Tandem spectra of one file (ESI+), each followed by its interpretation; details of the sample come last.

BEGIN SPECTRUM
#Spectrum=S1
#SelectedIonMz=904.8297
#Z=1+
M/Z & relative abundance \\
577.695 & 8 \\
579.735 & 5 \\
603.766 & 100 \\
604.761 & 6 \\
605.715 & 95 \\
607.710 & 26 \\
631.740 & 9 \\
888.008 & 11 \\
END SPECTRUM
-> Ion formula probably C57H110NO6+. This scan alone may not settle the call. Retention time: 72.3 min.

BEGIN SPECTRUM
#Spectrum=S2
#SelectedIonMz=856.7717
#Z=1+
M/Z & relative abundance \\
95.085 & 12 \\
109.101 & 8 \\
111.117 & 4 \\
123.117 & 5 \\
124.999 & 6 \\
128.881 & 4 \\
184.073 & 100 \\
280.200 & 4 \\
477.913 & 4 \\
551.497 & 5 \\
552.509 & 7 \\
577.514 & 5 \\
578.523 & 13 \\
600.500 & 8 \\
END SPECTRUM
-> Low-mass fragments fit 123.117 C9H15+, 109.101 C8H13+, 95.085 C7H11+. Retention time: 71.5 min.

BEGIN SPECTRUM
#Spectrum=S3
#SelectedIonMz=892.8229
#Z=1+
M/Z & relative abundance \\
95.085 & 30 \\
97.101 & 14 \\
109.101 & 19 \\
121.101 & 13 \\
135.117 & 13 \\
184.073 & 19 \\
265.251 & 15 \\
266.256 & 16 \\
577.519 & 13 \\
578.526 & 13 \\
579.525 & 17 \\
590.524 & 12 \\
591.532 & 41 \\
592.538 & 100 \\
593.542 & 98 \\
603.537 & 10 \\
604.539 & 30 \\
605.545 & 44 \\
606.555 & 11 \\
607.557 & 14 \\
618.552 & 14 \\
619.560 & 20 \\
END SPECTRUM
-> Ion formula probably C56H108NO6+. What was isolated is the M+2 isotope of that ion. Retention time: 71.6 min.

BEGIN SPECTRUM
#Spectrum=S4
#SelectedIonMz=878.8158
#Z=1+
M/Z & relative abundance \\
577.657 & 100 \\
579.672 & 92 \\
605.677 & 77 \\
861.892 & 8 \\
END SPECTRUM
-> Ion formula probably C55H108NO6+. Retention time: 72.1 min.

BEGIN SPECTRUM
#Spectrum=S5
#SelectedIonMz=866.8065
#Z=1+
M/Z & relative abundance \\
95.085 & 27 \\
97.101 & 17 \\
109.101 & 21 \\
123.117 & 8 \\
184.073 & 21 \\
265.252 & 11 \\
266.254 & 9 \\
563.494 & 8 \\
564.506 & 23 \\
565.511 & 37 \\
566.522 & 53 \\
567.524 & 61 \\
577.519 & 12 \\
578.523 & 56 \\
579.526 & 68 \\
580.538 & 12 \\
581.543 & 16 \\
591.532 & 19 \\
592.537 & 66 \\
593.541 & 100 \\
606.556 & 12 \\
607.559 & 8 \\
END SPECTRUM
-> Ion formula probably C54H106NO6+. What was isolated is the M+2 isotope of that ion. Retention time: 71.6 min.

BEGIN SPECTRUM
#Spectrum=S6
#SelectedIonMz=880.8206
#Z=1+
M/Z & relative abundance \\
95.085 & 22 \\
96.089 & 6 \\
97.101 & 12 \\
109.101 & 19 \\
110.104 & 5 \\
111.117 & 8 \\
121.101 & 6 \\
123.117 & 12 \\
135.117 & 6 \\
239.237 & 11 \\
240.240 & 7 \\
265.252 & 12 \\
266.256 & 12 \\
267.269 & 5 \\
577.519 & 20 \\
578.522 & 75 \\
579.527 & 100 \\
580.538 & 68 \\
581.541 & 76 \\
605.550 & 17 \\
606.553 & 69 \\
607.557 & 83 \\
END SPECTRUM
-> Low-mass fragments fit 109.101 C8H13+, 97.101 C7H13+, 95.085 C7H11+. Retention time: 71.8 min.

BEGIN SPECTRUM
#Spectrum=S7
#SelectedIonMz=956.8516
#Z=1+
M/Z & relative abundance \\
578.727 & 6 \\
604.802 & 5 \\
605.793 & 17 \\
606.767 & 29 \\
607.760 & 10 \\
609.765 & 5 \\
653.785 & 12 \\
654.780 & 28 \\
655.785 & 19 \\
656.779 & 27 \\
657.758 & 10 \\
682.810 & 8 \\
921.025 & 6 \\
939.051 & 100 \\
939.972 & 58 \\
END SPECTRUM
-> Ion formula probably C61H112NO6+. What was isolated is the M+2 isotope of that ion. Retention time: 71.6 min.

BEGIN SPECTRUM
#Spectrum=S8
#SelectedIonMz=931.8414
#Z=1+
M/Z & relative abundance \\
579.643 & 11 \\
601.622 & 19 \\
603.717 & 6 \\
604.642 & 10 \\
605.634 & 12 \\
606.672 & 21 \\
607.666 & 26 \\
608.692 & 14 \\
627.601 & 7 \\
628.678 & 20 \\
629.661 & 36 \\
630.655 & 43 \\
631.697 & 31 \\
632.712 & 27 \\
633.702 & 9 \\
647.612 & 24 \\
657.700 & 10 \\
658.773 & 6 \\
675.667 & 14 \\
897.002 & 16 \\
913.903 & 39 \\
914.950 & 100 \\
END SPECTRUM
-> Ion formula probably C58H111N2O6+. This ion alone may not settle the call. Retention time: 71.5 min.

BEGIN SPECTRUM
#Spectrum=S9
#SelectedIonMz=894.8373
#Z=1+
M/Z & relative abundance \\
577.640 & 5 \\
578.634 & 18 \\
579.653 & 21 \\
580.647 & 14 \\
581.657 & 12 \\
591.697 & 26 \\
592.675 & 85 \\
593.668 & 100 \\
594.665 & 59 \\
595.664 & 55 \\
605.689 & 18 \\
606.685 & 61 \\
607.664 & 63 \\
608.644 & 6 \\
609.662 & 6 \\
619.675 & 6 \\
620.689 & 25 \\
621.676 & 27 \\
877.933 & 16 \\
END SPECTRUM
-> Ion formula probably C56H110NO6+. What was isolated is the M+2 isotope of that ion. Retention time: 72.3 min.

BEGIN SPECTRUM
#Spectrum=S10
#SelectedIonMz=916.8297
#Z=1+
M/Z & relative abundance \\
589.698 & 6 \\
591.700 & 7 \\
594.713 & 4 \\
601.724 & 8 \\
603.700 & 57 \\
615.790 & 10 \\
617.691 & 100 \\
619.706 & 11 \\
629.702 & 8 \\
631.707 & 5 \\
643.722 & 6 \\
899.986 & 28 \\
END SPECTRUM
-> Ion formula probably C58H110NO6+. This scan alone may not settle the call. Retention time: 71.6 min.

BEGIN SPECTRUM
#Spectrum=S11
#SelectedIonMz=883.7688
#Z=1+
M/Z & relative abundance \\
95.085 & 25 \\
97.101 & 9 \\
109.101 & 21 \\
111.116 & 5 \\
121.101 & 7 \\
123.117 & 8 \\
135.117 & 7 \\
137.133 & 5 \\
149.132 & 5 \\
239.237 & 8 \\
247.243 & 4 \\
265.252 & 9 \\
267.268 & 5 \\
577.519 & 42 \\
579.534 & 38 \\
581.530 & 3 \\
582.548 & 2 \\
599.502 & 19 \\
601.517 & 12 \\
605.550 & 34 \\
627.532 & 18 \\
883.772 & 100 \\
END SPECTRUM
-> Ion C55H104NaO6+, likely [M+Na]+ of C55H104O6; structure open. Class: Glycerolipids. This scan alone may not settle the call. Retention time: 71.9 min.

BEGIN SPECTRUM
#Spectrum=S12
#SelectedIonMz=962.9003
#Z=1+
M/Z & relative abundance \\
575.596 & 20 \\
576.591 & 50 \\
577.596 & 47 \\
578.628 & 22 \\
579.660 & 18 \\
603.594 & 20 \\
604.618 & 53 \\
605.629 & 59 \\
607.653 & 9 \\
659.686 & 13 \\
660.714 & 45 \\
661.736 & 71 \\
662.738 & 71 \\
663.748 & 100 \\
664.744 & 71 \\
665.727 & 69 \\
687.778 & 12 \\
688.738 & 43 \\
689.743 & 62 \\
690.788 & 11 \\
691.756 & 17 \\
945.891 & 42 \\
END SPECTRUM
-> Composition C61H118NO6+; not identified further. What was isolated is the M+2 isotope of that ion. Retention time: 73.3 min.

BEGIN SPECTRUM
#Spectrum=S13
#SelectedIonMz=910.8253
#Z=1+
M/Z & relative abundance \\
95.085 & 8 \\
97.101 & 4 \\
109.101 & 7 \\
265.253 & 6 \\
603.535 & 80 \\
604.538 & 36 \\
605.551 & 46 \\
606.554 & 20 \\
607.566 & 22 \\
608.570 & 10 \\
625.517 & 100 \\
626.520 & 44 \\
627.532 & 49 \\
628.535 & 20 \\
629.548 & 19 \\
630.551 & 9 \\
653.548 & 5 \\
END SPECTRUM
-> Low-mass fragments fit 109.101 C8H13+, 95.085 C7H11+. Retention time: 72.1 min.

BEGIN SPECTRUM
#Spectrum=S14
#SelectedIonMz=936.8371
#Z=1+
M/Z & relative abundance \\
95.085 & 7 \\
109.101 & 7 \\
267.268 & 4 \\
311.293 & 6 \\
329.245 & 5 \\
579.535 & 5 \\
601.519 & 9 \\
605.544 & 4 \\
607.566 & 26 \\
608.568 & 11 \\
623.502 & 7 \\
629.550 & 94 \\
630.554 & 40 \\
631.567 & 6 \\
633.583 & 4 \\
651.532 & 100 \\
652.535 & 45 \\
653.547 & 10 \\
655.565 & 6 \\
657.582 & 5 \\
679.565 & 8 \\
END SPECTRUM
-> Ion formula probably C61H110NO5+. This ion alone may not settle the call. Retention time: 72.2 min.

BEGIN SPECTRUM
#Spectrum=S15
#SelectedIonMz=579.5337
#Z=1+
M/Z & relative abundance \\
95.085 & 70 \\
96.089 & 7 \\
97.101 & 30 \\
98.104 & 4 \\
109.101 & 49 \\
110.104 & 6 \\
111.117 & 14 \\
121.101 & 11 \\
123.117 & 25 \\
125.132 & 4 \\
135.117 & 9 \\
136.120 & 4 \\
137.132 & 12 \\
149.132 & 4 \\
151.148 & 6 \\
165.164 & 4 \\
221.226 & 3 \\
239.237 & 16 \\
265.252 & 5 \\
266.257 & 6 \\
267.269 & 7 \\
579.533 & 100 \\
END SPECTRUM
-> Main product ions: 109.101 C8H13+, 95.085 C7H11+. Ion formula probably C37H71O4+. Retention time: 72.7 min.

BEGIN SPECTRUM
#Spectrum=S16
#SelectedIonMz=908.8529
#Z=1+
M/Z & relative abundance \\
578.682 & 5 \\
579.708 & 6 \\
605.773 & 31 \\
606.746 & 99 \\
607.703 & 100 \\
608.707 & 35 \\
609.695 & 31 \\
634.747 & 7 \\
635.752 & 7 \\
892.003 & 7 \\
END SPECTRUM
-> Ion formula probably C57H112NO6+. What was isolated is the M+2 isotope of that ion. Retention time: 72.5 min.

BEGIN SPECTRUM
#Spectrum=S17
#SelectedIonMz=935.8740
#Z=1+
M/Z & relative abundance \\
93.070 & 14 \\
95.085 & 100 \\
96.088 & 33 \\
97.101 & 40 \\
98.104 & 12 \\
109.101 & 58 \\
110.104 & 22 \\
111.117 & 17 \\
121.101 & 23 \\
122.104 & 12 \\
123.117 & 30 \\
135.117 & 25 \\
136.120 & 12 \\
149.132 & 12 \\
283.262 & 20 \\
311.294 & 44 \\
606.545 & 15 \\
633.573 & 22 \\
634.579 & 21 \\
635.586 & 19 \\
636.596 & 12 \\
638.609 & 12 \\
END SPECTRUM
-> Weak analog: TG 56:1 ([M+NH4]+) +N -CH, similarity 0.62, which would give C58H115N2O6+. Low-mass fragments fit 109.101 C8H13+, 97.101 C7H13+, 95.085 C7H11+. Retention time: 72.7 min.

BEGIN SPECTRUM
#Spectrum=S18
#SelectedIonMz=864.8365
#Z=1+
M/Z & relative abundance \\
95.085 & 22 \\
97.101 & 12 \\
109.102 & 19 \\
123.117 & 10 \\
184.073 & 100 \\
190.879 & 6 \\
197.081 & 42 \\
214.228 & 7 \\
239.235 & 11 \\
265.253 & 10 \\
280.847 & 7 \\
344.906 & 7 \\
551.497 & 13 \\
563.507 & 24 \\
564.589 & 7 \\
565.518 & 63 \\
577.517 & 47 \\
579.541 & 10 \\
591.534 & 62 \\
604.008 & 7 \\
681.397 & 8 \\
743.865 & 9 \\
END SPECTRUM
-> Low-mass fragments fit 109.102 C8H13+, 97.101 C7H13+, 95.085 C7H11+. Retention time: 73.0 min.

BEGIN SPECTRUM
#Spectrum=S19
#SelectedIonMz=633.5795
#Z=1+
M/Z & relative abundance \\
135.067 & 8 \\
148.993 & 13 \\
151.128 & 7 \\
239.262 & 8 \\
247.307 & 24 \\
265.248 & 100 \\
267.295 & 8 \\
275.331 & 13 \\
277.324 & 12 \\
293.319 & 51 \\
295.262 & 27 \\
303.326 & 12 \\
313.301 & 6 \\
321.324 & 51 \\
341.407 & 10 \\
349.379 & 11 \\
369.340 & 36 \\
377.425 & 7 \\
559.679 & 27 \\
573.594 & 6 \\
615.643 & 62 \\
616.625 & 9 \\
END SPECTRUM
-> Ion formula probably C41H77O4+. This scan alone may not settle the call. Much of the strong signal is not assigned to this ion. Retention time: 72.7 min.

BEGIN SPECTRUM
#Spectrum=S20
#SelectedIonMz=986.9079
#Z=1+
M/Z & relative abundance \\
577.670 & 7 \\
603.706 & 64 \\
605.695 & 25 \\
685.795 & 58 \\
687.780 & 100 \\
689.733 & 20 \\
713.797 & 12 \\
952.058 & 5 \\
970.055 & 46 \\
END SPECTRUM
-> Ion formula probably C63H120NO6+. Retention time: 73.2 min.

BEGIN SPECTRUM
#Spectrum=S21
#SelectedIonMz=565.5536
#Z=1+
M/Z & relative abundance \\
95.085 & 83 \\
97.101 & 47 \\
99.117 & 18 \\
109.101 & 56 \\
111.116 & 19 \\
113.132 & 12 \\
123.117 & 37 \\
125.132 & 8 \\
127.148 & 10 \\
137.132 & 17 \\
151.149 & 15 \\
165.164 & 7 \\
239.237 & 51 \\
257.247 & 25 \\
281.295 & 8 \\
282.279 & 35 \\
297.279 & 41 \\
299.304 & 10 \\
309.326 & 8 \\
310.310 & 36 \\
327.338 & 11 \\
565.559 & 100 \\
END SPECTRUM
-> Tentative formulas, best first: C37H73O3+, score 0.56. The first would be C37H72O3 as [M+H]+. Under C37H73O3+: fragments: 109.101 C8H13+, 95.085 C7H11+. Retention time: 73.0 min.

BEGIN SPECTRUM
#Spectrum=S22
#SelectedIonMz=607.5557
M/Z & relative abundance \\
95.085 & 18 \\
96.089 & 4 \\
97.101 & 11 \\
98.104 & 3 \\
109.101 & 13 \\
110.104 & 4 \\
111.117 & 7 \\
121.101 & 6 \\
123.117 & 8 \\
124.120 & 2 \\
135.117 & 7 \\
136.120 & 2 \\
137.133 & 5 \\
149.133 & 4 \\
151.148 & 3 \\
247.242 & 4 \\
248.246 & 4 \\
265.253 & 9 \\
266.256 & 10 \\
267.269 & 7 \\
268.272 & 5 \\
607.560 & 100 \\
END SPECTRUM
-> Composition C39H73O4+; not identified further. What was isolated is the M+2 isotope of that ion. Retention time: 71.9 min.

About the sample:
Organism or sample type: Papio anubis
Instrument: LTQ Orbitrap Velos (Thermo Scientific)
Material: fetal cardiac tissue
Study: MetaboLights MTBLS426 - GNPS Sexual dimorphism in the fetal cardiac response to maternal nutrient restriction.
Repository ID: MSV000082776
